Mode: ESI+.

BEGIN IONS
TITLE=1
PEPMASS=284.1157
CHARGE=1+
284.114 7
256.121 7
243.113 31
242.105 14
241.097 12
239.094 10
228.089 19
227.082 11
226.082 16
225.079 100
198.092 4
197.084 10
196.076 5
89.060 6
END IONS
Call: Precursor loses C2H2O to 242.105, CH3NO to 239.094. Small ions: 89.060 C4H9O2+. RT = 4.5 min

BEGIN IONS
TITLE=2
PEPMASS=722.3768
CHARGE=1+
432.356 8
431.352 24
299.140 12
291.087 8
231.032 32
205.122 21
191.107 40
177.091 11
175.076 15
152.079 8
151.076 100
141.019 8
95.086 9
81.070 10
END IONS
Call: Small ions: 141.019 C6H5O4+, 95.086 C7H11+, 81.070 C6H9+. RT = 4.5 min

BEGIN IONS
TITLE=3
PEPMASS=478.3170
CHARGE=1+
310.238 14 C18H32NO3+
297.123 9
206.126 10
205.123 33 C13H17O2+
192.111 10
191.107 100 C12H15O2+
189.091 7 C12H13O2+
177.091 18 C11H13O2+
152.079 9
151.076 94 C9H11O2+
109.102 8 C8H13+
95.086 9 C7H11+
81.070 10 C6H9+
76.040 34
END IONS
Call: Tentative composition C27H44NO6+. Confidence 0.68. RT = 4.5 min

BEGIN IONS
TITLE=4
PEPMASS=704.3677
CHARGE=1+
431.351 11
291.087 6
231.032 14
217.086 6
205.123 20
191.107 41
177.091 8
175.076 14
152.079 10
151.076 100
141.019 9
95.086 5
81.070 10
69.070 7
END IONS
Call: Small ions: 141.019 C6H5O4+, 81.070 C6H9+, 69.070 C5H9+. RT = 4.5 min

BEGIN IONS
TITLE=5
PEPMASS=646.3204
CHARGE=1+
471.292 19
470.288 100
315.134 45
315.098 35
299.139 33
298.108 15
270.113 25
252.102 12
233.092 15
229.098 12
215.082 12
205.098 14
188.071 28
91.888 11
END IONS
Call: Ion formula C32H49NNaO11+; adduct and structure open. This ion alone may not settle the call. RT = 4.6 min

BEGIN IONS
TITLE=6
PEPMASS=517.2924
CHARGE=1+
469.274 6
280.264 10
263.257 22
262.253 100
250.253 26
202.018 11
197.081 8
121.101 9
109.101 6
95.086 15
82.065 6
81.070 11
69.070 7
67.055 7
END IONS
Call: Small ions: 121.101 C9H13+, 109.101 C8H13+, 95.086 C7H11+, 82.065 C5H8N+, 81.070 C6H9+, 69.070 C5H9+, 67.055 C5H7+. RT = 4.6 min

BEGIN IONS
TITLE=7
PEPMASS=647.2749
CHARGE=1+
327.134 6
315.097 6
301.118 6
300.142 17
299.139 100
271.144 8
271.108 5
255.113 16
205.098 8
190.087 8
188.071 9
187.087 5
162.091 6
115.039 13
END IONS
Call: Small ions: 115.039 C5H7O3+. Ranked ion formulas (unconfirmed): C31H43N4O9S+ 0.14. RT = 4.6 min

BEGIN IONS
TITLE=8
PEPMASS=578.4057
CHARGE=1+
385.347 33 C27H45O+
189.164 9 C14H21+
161.133 15 C12H17+
159.029 14 C6H7O5+
149.133 12 C11H17+
147.117 9 C11H15+
141.019 100 C6H5O4+
126.022 8
113.023 9 C5H5O3+
107.086 8 C8H11+
95.086 12 C7H11+
95.013 10 C5H3O2+
85.029 17 C4H5O2+
81.070 16 C6H9+
END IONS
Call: C33H56NO7+; most likely C33H52O7 as [M+NH4]+. No structure assigned. Confidence 0.76. RT = 4.6 min.
Possible structures for C33H52O7 [M+NH4]+ (probability): Vitamin D3 glucosiduronate, C=C1CCC(OC2OC(C(=O)O)C(O)C(O)C2O)CC1=CC=C1CCCC2(C)C1CCC2C(C)CCCC(C)C (0.32) | CC(CCCC(C)C1CCC2C3=CC=C4CCCCC4(C)C3CCC21C)COC1OC(C(=O)O)C(O)C(O)C1O (in silico) (0.03) | other (0.65)

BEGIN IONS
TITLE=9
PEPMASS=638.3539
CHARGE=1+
462.321 10 C27H44NO5+
387.291 7 C25H39O3+
324.253 12 C19H34NO3+
312.253 10 C18H34NO3+
247.096 10 C14H15O4+
217.086 8 C13H13O3+
205.123 6 C13H17O2+
191.107 19 C12H15O2+
189.128 11 C13H17O+
175.112 11 C12H15O+
175.076 17 C11H11O2+
152.079 9
151.076 100 C9H11O2+
76.040 19 C2H6NO2+
END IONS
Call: C33H52NO11+; most likely C33H51NO11 as [M+H]+. No structure assigned. Confidence 0.76. RT = 4.7 min

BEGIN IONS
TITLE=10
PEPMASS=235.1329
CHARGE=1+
235.133 100 precursor
217.123 8 C14H17O2+ (H2O lost)
217.086 5
179.107 6 C11H15O2+ (C3H4O lost)
179.071 6 C10H11O3+ (C4H8 lost)
175.112 5 C12H15O+ (C2H4O2 lost)
174.149 7
172.978 8
161.060 6 C10H9O2+ (C4H10O lost)
151.076 8 C9H11O2+ (C5H8O lost)
133.101 4 C10H13+
121.102 5 C9H13+
91.889 10
57.070 12 C4H9+
END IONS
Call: C14H19O3+; most likely C14H18O3 as [M+H]+. No structure assigned. Confidence 0.76. RT = 4.7 min.
Possible structures for C14H18O3 [M+H]+ (probability): Stiripentol, CC(C)(C)C(O)C=Cc1ccc2c(c1)OCO2 (0.33) | other (0.67)

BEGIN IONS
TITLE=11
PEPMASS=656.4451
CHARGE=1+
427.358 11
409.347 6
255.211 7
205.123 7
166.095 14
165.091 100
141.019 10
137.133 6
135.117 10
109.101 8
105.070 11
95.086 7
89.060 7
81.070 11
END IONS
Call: Small ions: 141.019 C6H5O4+, 137.133 C10H17+, 135.117 C10H15+, 109.101 C8H13+, 105.070 C8H9+, 95.086 C7H11+, 89.060 C4H9O2+, 81.070 C6H9+. RT = 4.8 min

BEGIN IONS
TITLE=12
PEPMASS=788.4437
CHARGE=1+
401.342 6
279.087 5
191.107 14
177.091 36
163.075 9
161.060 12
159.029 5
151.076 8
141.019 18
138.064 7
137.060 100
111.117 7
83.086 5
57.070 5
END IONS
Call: Small ions: 141.019 C6H5O4+, 137.060 C8H9O2+, 111.117 C8H15+, 57.070 C4H9+. RT = 4.8 min

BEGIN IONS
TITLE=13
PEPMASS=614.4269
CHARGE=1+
385.347 21 C27H45O+
368.340 30
367.336 100
299.139 17
255.211 13 C19H27+
215.180 21 C16H23+
203.180 20 C15H23+
189.164 12 C14H21+
149.133 11 C11H17+
141.019 45 C6H5O4+
135.117 10 C10H15+
109.101 23 C8H13+
95.086 20 C7H11+
81.070 12 C6H9+
END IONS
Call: C33H60NO9+; most likely C33H56O9 as [M+NH4]+. No structure assigned. Class: Steroids and steroid derivatives. Confidence 0.98. RT = 4.9 min

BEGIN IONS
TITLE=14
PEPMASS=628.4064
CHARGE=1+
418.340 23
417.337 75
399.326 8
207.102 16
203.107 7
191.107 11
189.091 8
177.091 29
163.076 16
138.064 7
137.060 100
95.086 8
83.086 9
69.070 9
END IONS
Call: Ranked ion formulas (unconfirmed): C33H58NO10+ 0.74. If right, neutral C33H54O10, [M+NH4]+. Under C33H58NO10+: main product ions: 417.337 C27H45O3+, 399.326 C27H43O2+, 207.102 C12H15O3+, 203.107 C13H15O2+, 191.107 C12H15O2+, 189.091 C12H13O2+, 177.091 C11H13O2+, 163.076 C10H11O2+, 137.060 C8H9O2+, 95.086 C7H11+, 83.086 C6H11+, 69.070 C5H9+. RT = 4.9 min

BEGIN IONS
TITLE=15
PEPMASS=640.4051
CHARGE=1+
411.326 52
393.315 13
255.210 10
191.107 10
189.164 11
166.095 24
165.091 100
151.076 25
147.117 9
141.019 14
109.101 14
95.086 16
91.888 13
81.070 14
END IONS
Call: Small ions: 147.117 C11H15+, 141.019 C6H5O4+, 109.101 C8H13+, 95.086 C7H11+, 81.070 C6H9+. RT = 4.9 min

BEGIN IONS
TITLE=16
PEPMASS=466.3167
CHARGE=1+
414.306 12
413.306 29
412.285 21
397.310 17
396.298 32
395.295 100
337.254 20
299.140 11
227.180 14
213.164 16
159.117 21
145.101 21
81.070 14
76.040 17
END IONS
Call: Tentative composition C26H44NO6+. Some main peaks are unassigned, so the spectrum may be mixed. RT = 5.0 min

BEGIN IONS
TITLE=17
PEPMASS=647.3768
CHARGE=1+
647.375 15 precursor
587.316 7
535.275 5
472.347 30
471.345 100 C28H48NaO4+
439.744 6
321.277 10 C19H38NaO2+
225.033 6
184.875 6
160.895 5
91.889 12
72.051 5
58.934 5
END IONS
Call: C34H56NaO10+; most likely C34H56O10 as [M+Na]+. No structure assigned. Confidence 0.83. RT = 5.0 min

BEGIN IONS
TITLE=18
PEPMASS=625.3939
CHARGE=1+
431.353 15 C28H47O3+
415.321 11 C27H43O3+
413.343 8 C28H45O2+
299.259 13 C18H35O3+
205.123 26 C13H17O2+
191.107 31 C12H15O2+
177.092 27 C11H13O2+
165.092 8 C10H13O2+
152.079 11
151.076 100 C9H11O2+
142.939 9
126.022 13
95.086 16 C7H11+
83.086 9 C6H11+
END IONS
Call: Tentative composition C34H57O10+. Confidence 0.57. RT = 5.0 min

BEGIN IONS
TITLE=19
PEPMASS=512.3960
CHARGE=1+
460.349 9
459.348 18 C29H47O4+ (2 H2O + NH3 lost)
442.341 34
441.337 100 C29H45O3+ (H9NO3 lost)
241.195 9 C18H25+
227.180 9 C17H23+
213.164 12 C16H21+
159.117 16 C12H15+
151.076 68 C9H11O2+
147.117 8 C11H15+
145.102 22 C11H13+
126.022 41
105.070 8 C8H9+
81.070 16 C6H9+
END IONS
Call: Tentative composition C29H54NO6+. Confidence 0.55. RT = 5.0 min

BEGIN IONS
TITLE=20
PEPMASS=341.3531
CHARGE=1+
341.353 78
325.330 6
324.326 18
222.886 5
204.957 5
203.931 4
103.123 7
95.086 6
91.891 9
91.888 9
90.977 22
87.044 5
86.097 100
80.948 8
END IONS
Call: Precursor loses NH3 to 324.326. Ranked ion formulas (unconfirmed): C21H45N2O+ 0.76. If right, neutral C21H44N2O, [M+H]+. Under C21H45N2O+: peaks explained: 324.326 C21H42NO+, 103.123 C5H15N2+, 95.086 C7H11+, 86.097 C5H12N+. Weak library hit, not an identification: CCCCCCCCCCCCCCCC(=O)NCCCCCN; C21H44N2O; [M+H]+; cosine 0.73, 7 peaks. RT = 5.1 min

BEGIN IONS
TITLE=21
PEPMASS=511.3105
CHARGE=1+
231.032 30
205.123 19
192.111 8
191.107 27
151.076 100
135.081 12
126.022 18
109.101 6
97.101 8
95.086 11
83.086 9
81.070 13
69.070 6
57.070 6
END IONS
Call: Small ions: 135.081 C9H11O+, 109.101 C8H13+, 97.101 C7H13+, 95.086 C7H11+, 83.086 C6H11+, 81.070 C6H9+, 69.070 C5H9+, 57.070 C4H9+. RT = 5.1 min

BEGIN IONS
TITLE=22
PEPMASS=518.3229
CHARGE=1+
518.321 8 precursor
460.251 5
459.248 29 C21H41NaO7P+ (C3H9N lost)
314.277 8
313.274 36 C19H37O3+
256.895 5
184.074 6
146.982 100 C2H5NaO4P+
104.107 5 C5H14NO+
95.086 8 C7H11+
86.097 32 C5H12N+
83.086 6 C6H11+
71.086 7 C5H11+
57.070 11 C4H9+
END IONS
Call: A weak lead: LPC 16:0, C24H50NO7P, [M+Na]+. Confidence 0.70. RT = 5.2 min

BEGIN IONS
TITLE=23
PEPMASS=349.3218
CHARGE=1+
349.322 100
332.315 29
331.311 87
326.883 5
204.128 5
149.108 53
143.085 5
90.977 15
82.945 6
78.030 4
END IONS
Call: Precursor loses H2O to 331.311. Small ions: 149.108 C9H13N2+. RT = 5.2 min

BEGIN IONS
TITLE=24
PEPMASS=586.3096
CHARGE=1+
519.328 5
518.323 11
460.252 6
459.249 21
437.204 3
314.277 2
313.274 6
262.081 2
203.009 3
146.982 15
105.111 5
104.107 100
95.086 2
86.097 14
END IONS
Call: Small ions: 104.107 C5H14NO+, 86.097 C5H12N+. Often a marker: 104.107 (choline); isomers are possible. RT = 5.3 min

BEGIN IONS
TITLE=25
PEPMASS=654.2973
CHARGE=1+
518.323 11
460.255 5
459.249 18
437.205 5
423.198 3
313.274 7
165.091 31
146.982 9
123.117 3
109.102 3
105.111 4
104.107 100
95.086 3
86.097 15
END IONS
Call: Small ions: 104.107 C5H14NO+, 86.097 C5H12N+. Often a marker: 104.107 (choline), 86.097 (leucine or isoleucine immonium); isomers are possible. RT = 5.3 min

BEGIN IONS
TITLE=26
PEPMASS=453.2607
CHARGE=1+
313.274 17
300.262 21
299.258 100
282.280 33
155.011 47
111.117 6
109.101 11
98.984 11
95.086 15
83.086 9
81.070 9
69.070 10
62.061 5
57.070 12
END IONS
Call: Small ions: 111.117 C8H15+, 109.101 C8H13+, 95.086 C7H11+, 83.086 C6H11+, 81.070 C6H9+, 69.070 C5H9+, 62.061 C2H8NO+, 57.070 C4H9+. RT = 5.3 min

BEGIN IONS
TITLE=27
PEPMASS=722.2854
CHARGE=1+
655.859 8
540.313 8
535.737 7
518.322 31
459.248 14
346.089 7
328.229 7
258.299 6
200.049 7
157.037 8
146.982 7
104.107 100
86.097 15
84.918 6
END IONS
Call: Small ions: 104.107 C5H14NO+, 86.097 C5H12N+. Often a marker: 104.107 (choline); isomers are possible. RT = 5.3 min

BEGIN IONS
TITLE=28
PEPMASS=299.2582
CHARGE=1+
299.258 100 precursor
283.175 24
282.279 10
179.932 8
133.086 19
121.065 8 C8H9O+
95.086 18 C7H11+
89.060 39
85.101 10 C6H13+
83.086 13 C6H11+
81.070 14 C6H9+
71.086 23 C5H11+
69.070 9 C5H9+
57.070 23 C4H9+
END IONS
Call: C18H35O3+; most likely C18H34O3 as [M+H]+. No structure assigned. Confidence 0.73. RT = 5.3 min.
Possible structures for C18H34O3 [M+H]+ (probability): FA 18:1+1O, CCCCCCCCC1OC1CCCCCCCC(=O)O (0.06) | 10-Oxooctadecanoic acid, CCCCCCCCC(=O)CCCCCCCCC(=O)O (0.04) | other (0.90)

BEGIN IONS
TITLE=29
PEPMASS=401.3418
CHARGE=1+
191.107 9 C12H15O2+
177.091 14 C11H13O2+
163.075 9 C10H11O2+
151.076 6 C9H11O2+
138.064 11
137.060 100 C8H9O2+
128.954 4
111.117 5 C8H15+
111.044 3
91.889 6
81.070 3
71.086 4
69.070 3
57.070 5 C4H9+
END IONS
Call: Tentative composition C27H45O2+. Confidence 0.82. RT = 5.7 min.
Possible structures for C27H44O2 [M+H]+ (probability): 2,8-dimethyl-2-(4,8,12-trimethyltridecyl)chromen-6-ol, Cc1cc(O)cc2c1OC(C)(CCCC(C)CCCC(C)CCCC(C)C)C=C2 (0.30) | other (0.70)

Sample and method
Sample origin: Homo sapiens
Acquired on: Q Exactive
Preparation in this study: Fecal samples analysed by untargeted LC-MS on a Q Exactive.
Clinical group: inflammatory bowel disease
Material: feces
Study: IBD Stool Samples Metabolomics
